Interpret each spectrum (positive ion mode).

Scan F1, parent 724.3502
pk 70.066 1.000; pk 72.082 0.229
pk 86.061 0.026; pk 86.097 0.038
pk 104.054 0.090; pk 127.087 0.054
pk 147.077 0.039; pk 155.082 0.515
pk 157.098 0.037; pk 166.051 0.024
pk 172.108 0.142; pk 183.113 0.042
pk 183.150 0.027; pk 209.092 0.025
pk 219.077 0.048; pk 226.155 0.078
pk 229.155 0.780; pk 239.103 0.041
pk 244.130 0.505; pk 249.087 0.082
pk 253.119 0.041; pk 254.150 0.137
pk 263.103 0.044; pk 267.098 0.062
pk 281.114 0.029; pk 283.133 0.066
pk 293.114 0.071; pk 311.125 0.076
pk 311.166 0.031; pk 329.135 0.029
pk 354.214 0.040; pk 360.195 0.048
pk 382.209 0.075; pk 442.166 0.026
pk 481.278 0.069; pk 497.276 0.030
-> Fragments with one fitting formula: 172.108 C7H14N3O2+, 155.082 C7H11N2O2+, 127.087 C6H11N2O+. tR 261 s.

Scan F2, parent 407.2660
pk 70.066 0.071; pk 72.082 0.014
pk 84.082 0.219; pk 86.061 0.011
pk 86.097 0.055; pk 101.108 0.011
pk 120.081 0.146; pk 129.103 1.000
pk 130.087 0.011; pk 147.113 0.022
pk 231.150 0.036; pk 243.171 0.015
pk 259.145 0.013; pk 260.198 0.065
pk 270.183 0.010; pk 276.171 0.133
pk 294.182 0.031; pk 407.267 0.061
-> [M+H]+ of C21H34N4O4; a weak lead is Lys-Phe-Leu, CC(C)CC(NC(=O)C(Cc1ccccc1)NC(=O)C(N)CCCCN)C(=O)O or something close to it. Confidence 0.52. tR 214 s.
Chance of each structure for C21H34N4O4 [M+H]+: Lys-Phe-Leu, CC(C)CC(NC(=O)C(Cc1ccccc1)NC(=O)C(N)CCCCN)C(=O)O 8% | Lys-Phe-Ile, CCC(C)C(NC(=O)C(Cc1ccccc1)NC(=O)C(N)CCCCN)C(=O)O 5% | other 87%
Peaks: 407.267 = C21H35N4O4+ precursor | 276.171 = C15H22N3O2+ | 260.198 = C12H26N3O3+ | 129.103 = C6H13N2O+ | 120.081 = C8H10N+ | 86.097 = C5H12N+ | 84.082 = C5H10N+ | 70.066 = C4H8N+

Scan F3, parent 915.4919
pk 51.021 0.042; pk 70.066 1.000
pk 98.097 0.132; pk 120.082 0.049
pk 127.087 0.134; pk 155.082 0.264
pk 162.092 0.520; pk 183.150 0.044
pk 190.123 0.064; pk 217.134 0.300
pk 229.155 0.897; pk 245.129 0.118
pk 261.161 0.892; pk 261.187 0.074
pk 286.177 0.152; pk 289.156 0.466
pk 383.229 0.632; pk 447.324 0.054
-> Fragments with one fitting formula: 155.082 C7H11N2O2+, 127.087 C6H11N2O+, 98.097 C6H12N+. tR 413 s.

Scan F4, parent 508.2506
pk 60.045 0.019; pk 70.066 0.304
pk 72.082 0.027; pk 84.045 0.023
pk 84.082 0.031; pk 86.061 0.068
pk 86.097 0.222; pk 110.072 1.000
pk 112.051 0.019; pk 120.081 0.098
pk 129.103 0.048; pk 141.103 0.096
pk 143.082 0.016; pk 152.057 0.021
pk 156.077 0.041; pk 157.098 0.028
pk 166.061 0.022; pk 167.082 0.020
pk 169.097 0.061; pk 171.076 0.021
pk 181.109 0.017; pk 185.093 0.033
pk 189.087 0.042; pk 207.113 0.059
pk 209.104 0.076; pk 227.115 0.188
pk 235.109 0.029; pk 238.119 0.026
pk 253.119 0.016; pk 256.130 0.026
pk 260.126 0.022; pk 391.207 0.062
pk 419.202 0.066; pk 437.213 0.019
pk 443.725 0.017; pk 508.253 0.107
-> C22H34N7O7+; most likely C22H33N7O7 as [M+H]+. No structure assigned. This scan alone may not settle the call. Confidence 0.78. tR 137 s.
Chance of each structure for C22H33N7O7 [M+H]+: CCC(C)C(NC(=O)CNC(=O)C1CCC(=O)N1)C(=O)NC(Cc1cnc[nH]1)C(=O)NC(C)C(=O)O (in silico) 15% | other 85%
Peaks: 508.253 = C22H34N7O7+ precursor | 227.115 = C9H15N4O3+ | 207.113 = C11H15N2O2+ | 189.087 = C7H13N2O4+ | 169.097 = C8H13N2O2+ | 156.077 = C6H10N3O2+ | 141.103 = C7H13N2O+ | 129.103 = C6H13N2O+ | 120.081 = C8H10N+ | 110.072 = C5H8N3+ | 86.097 = C5H12N+ | 86.061 = C4H8NO+ | 70.066 = C4H8N+

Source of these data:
Acquired on: Q Exactive
Treatment: chemical mixture added
Run type: medium control
Time: 6 h
Method: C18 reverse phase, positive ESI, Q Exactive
Extract: methanol-water 1:1
Data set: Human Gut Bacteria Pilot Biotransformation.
Keywords: biotransformation, hamburger
Repository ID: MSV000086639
